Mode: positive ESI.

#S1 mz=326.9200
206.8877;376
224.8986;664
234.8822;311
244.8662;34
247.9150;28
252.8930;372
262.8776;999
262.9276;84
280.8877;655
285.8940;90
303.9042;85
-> Likely inorganic or metal-containing ion. (p = 0.80). Eluted at 467 s.

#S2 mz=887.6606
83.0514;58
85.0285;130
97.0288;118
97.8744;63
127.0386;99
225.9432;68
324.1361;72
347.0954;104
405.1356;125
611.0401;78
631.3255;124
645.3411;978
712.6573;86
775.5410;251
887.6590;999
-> Fragments with one fitting formula: 97.0288 C5H5O2+, 85.0285 C4H5O2+. Eluted at 406 s.

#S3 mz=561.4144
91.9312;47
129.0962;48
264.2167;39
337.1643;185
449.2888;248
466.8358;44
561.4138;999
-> Tentative composition C32H58NaO6+. A better scan would help confirm this. (p = 0.90). Eluted at 408 s.
Possible structures for C32H58O6 [M+Na]+ (probability): trioctyl pent-3-ene-1,2,5-tricarboxylate, CCCCCCCCOC(=O)CC=CC(CC(=O)OCCCCCCCC)C(=O)OCCCCCCCC: 0.20; none of these: 0.80
Peaks: 337.1643 C16H26NaO6+; 449.2888 C24H42NaO6+; 561.4138 precursor

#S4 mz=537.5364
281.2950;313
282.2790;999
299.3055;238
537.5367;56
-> [M+H]+ of C34H68N2O2; probably N-[2-(hexadecanoylamino)ethyl]hexadecanamide, CCCCCCCCCCCCCCCC(=O)NCCNC(=O)CCCCCCCCCCCCCCC or a near isomer. Likely class: Fatty Acyls. (p = 0.73). Eluted at 428 s.
Possible structures for C34H68N2O2 [M+H]+ (probability): N-[2-(hexadecanoylamino)ethyl]hexadecanamide, CCCCCCCCCCCCCCCC(=O)NCCNC(=O)CCCCCCCCCCCCCCC: 0.73; 2-hexyl-N-[2-(2-hexyldecanoylamino)ethyl]decanamide, CCCCCCCCC(CCCCCC)C(=O)NCCNC(=O)C(CCCCCC)CCCCCCCC: 0.04; none of these: 0.23
Peaks: 281.2950 C18H37N2+; 282.2790 C18H36NO+; 299.3055 C18H39N2O+; 537.5367 precursor

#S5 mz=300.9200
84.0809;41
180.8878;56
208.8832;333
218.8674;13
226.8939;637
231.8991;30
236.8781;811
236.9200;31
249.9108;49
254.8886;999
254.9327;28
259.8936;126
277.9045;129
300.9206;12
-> Likely inorganic or metal-containing ion. (p = 0.80). Eluted at 467 s.

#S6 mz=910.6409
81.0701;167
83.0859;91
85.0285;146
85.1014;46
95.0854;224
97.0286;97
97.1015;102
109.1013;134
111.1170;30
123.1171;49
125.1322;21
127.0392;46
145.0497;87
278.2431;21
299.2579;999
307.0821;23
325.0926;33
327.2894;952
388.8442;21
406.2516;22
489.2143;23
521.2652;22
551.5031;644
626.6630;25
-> Fragments with one fitting formula: 109.1013 C8H13+, 97.1015 C7H13+, 97.0286 C5H5O2+, 95.0854 C7H11+, 85.0285 C4H5O2+, 83.0859 C6H11+, 81.0701 C6H9+. Eluted at 417 s.

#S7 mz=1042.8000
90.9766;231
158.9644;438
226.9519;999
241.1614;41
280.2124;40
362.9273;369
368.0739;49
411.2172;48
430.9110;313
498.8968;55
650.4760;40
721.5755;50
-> Probably not a sample metabolite as such: salt cluster ion, C15H11O26F6Na14+. (p = 0.90). Eluted at 457 s.

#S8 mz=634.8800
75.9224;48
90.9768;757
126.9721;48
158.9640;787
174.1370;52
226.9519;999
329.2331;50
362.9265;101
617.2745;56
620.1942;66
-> Likely inorganic or metal-containing ion. (p = 0.80). Eluted at 453 s.

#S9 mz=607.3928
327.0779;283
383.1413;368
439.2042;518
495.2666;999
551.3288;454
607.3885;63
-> Ion C38H56O4P+, likely [M+H]+ of C38H55O4P; structure open. Likely class: Organic phosphoric acids and derivatives. (p = 0.87). Eluted at 459 s.
Possible structures for C38H55O4P [M+H]+ (probability): CC(C)(C)c1ccc(OP(=O)(Oc2ccc(C(C)(C)C)cc2C(C)(C)C)Oc2ccc(C(C)(C)C)cc2C(C)(C)C)cc1 (in silico): 0.16; (2-tert-butylphenyl) bis(2,4-ditert-butylphenyl) phosphate, CC(C)(C)c1ccc(OP(=O)(Oc2ccccc2C(C)(C)C)Oc2ccc(C(C)(C)C)cc2C(C)(C)C)c(C(C)(C)C)c1: 0.04; none of these: 0.80
Peaks: 327.0779 C18H16O4P+; 383.1413 C22H24O4P+; 439.2042 C26H32O4P+; 495.2666 C30H40O4P+; 551.3288 C34H48O4P+ (C4H8 lost); 607.3885 precursor

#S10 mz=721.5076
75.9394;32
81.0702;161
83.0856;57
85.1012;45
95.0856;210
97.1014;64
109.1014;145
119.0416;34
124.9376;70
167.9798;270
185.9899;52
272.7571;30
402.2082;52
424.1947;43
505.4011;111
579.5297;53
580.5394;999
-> Fragments with one fitting formula: 109.1014 C8H13+, 97.1014 C7H13+, 95.0856 C7H11+, 83.0856 C6H11+, 81.0702 C6H9+. Eluted at 461 s.

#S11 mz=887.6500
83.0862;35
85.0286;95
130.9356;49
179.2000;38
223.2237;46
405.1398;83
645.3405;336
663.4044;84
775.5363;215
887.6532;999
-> Fragments with one fitting formula: 85.0286 C4H5O2+, 83.0862 C6H11+. Eluted at 404 s.

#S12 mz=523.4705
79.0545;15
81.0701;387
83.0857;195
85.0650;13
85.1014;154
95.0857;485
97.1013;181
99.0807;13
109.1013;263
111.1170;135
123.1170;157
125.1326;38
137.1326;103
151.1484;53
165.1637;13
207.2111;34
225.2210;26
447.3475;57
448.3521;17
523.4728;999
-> Tentative composition C33H63O4+. (p = 0.66). Eluted at 461 s.
Peaks: 81.0701 C6H9+; 83.0857 C6H11+; 85.1014 C6H13+; 95.0857 C7H11+; 97.1013 C7H13+; 109.1013 C8H13+; 111.1170 C8H15+; 123.1170 C9H15+; 125.1326 C9H17+; 137.1326 C10H17+; 151.1484 C11H19+; 207.2111 C15H27+; 225.2210 C15H29O+; 523.4728 precursor

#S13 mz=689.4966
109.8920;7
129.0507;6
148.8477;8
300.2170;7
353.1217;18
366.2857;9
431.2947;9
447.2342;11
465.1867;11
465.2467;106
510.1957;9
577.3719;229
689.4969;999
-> Tentative composition C39H70NaO8+. Eluted at 440 s.
Peaks: 353.1217 C15H22NaO8+; 447.2342 C23H36NaO7+; 465.2467 C23H38NaO8+; 577.3719 C31H54NaO8+; 689.4969 precursor

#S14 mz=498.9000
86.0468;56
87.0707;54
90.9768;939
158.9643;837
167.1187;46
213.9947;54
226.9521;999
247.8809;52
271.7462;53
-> Probably not a sample metabolite as such: salt cluster ion, C7H3O10F6Na6+. (p = 0.96). Eluted at 463 s.

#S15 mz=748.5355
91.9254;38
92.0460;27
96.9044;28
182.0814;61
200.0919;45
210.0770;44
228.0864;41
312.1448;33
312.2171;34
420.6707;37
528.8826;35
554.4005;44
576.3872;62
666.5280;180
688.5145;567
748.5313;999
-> Tentative composition C41H75NNaO9+. (p = 0.68). Eluted at 404 s.
Peaks: 182.0814 C9H12NO3+; 200.0919 C9H14NO4+; 210.0770 C10H12NO4+; 228.0864 C10H14NO5+; 312.1448 C15H22NO6+; 312.2171 C17H30NO4+; 554.4005 C29H57NNaO7+; 576.3872 C31H55NNaO7+; 688.5145 C39H71NNaO7+ (C2H4O2 lost); 748.5313 precursor

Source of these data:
Species: Bacillus subtilis
MS platform: Q Exactive
Preparation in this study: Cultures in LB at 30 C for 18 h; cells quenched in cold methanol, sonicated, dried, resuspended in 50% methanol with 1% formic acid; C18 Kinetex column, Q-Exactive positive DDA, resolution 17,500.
Run details: medium: LB; material: whole cells
Title: Bacilus subtilis fungus interaction II
